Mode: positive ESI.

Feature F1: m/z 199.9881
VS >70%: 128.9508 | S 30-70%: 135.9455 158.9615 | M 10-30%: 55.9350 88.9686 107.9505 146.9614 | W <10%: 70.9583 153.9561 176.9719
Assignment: Likely inorganic or metal-containing ion. (p = 0.80). RT = 14.6 min

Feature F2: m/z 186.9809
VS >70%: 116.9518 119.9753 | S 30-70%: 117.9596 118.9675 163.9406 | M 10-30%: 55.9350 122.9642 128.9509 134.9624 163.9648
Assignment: Likely inorganic or metal-containing ion. (p = 0.80). RT = 14.2 min

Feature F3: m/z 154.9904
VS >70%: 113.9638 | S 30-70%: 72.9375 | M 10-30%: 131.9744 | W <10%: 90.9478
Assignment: Likely inorganic or metal-containing ion. (p = 0.80). RT = 14.8 min

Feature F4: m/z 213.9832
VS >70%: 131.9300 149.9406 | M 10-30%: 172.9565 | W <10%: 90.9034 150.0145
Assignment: Likely inorganic or metal-containing ion. (p = 0.80). RT = 14.3 min

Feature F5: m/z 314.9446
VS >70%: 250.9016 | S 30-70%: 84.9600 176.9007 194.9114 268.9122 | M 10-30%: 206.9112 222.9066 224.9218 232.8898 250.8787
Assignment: Likely inorganic or metal-containing ion. (p = 0.80). RT = 14.1 min

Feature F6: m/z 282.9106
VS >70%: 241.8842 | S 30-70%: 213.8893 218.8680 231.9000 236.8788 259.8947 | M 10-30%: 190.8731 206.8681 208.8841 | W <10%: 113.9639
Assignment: Likely inorganic or metal-containing ion. (p = 0.80). RT = 14.5 min

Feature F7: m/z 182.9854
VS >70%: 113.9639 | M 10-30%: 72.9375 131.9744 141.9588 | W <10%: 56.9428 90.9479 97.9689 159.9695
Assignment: Likely inorganic or metal-containing ion. (p = 0.80). RT = 15.6 min

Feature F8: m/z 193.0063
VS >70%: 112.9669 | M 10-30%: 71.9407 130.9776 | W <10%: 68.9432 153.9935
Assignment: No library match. Ranked ion formulas (unconfirmed): C4H11NaO3PS+ (score 0.10, explains 48%). RT = 14.1 min

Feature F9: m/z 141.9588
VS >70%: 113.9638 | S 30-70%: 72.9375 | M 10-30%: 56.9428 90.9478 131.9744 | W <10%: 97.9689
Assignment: Likely inorganic or metal-containing ion. (p = 0.80). RT = 15.6 min

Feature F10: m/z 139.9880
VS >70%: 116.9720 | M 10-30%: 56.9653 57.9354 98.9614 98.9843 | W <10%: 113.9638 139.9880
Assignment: Likely inorganic or metal-containing ion. (p = 0.80). RT = 14.3 min

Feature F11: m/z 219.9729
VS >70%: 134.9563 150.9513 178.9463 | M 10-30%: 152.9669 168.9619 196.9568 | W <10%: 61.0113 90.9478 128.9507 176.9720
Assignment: Likely inorganic or metal-containing ion. (p = 0.80). RT = 14.8 min

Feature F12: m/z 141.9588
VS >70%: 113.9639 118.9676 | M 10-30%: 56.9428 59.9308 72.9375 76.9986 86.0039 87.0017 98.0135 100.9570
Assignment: Probably not a sample metabolite as such: iron adduct ion, FeC3H4NO2+. (p = 0.97). RT = 14.6 min

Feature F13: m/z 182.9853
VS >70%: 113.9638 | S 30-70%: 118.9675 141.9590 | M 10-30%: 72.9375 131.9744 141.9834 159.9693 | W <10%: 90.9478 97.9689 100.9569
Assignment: Probably not a sample metabolite as such: iron adduct ion, FeC5H7N2O2+. (p = 0.93). RT = 14.2 min

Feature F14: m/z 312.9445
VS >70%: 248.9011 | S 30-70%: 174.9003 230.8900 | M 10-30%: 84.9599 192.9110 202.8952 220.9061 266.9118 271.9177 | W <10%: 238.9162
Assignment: Likely inorganic or metal-containing ion. (p = 0.80). RT = 14.1 min

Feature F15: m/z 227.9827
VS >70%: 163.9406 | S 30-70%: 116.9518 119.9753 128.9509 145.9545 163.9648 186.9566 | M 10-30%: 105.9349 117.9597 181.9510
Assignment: Likely inorganic or metal-containing ion. (p = 0.80). RT = 14.2 min

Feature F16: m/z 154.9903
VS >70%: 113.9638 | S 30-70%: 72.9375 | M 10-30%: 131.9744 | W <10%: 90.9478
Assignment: Likely inorganic or metal-containing ion. (p = 0.80). RT = 14.1 min

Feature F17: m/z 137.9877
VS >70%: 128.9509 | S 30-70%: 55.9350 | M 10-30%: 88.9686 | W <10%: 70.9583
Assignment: Likely inorganic or metal-containing ion. (p = 0.80). RT = 14.6 min

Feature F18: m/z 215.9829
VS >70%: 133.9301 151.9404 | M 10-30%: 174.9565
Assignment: Likely inorganic or metal-containing ion. (p = 0.80). RT = 14.2 min

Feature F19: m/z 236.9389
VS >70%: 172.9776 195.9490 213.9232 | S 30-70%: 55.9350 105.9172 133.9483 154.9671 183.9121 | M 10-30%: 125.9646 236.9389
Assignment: Likely inorganic or metal-containing ion. (p = 0.80). RT = 14.5 min

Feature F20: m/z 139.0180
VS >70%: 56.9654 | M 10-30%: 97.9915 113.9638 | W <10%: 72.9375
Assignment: Likely inorganic or metal-containing ion. (p = 0.80). RT = 14.4 min

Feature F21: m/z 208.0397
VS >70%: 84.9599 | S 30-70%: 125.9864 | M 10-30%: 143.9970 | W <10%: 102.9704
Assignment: Probably not a sample metabolite as such: calcium adduct ion, CaC7H10N3O2+. (p = 0.80). RT = 14.3 min

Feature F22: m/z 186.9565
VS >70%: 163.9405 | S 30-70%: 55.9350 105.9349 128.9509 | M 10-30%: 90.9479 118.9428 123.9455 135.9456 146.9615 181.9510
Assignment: Likely inorganic or metal-containing ion. (p = 0.80). RT = 14.8 min

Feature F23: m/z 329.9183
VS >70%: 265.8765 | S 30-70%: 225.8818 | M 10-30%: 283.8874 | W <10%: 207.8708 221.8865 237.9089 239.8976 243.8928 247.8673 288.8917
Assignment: Likely inorganic or metal-containing ion. (p = 0.80). RT = 14.1 min

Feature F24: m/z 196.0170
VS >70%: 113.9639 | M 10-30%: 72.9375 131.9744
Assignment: Likely inorganic or metal-containing ion. (p = 0.80). RT = 14.9 min

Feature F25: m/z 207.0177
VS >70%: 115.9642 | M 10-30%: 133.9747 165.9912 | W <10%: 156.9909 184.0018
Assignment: Likely inorganic or metal-containing ion. (p = 0.80). RT = 14.1 min

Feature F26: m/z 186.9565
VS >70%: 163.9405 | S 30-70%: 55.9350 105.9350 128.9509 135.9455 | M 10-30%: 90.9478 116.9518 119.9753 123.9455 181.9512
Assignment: Likely inorganic or metal-containing ion. (p = 0.80). RT = 14.4 min

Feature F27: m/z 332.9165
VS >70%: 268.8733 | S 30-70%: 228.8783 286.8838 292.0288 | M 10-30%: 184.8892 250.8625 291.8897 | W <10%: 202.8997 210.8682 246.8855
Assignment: Likely inorganic or metal-containing ion. (p = 0.80). RT = 14.1 min

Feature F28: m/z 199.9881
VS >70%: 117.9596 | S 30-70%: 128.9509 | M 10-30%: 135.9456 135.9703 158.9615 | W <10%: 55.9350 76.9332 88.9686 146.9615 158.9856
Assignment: Likely inorganic or metal-containing ion. (p = 0.80). RT = 14.1 min

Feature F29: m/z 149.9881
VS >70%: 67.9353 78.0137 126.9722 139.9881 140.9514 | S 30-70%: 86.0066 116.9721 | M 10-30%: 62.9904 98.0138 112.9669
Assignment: Likely inorganic or metal-containing ion. (p = 0.80). RT = 14.1 min

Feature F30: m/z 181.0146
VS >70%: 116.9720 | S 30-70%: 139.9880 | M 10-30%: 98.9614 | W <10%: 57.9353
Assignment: Likely inorganic or metal-containing ion. (p = 0.80). RT = 14.1 min

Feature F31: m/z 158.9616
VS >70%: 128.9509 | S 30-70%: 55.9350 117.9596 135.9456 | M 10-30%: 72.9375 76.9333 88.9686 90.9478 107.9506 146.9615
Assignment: Likely inorganic or metal-containing ion. (p = 0.80). RT = 14.6 min

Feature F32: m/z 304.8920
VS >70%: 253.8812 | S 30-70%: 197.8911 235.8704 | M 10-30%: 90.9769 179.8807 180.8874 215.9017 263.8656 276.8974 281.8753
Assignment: Likely inorganic or metal-containing ion. (p = 0.80). RT = 14.6 min

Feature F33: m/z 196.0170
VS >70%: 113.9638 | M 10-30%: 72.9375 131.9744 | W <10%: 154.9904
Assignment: Likely inorganic or metal-containing ion. (p = 0.80). RT = 14.2 min

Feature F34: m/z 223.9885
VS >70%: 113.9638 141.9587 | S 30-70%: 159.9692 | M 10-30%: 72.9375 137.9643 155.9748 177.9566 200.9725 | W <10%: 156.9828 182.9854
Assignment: Likely inorganic or metal-containing ion. (p = 0.80). RT = 14.1 min

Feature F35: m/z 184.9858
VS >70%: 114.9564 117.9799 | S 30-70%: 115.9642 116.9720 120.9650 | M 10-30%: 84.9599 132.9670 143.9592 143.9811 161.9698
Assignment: Likely inorganic or metal-containing ion. (p = 0.80). RT = 14.1 min

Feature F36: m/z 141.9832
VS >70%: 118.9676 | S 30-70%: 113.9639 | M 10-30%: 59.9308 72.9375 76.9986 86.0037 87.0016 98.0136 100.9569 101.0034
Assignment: Likely inorganic or metal-containing ion. A better scan would help confirm this. (p = 0.78). RT = 14.5 min

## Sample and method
Organism: Mus musculus
Acquired on: Q Exactive
Preparation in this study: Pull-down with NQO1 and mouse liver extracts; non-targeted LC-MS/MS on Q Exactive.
This injection: material: liver extract
Dataset: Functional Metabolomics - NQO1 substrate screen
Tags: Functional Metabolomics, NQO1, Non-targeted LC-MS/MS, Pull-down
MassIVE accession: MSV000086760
